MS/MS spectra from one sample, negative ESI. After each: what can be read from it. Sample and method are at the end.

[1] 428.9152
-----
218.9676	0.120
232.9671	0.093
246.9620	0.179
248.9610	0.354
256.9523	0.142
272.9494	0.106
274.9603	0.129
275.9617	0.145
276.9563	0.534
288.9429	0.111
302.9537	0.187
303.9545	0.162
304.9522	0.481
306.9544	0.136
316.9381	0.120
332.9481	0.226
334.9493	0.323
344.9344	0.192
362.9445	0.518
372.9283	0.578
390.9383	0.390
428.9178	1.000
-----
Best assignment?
Likely inorganic or metal-containing ion.

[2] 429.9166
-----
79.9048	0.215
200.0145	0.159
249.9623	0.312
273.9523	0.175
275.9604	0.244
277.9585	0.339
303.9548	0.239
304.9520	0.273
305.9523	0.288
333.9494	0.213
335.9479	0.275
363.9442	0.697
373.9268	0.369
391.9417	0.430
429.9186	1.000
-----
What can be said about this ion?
Likely inorganic or metal-containing ion.

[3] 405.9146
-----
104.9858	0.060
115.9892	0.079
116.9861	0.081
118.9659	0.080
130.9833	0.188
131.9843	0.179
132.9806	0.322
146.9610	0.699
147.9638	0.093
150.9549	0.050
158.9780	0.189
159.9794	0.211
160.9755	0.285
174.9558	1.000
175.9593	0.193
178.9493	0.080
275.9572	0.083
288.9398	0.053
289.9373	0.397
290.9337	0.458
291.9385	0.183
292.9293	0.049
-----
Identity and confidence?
Likely inorganic or metal-containing ion.
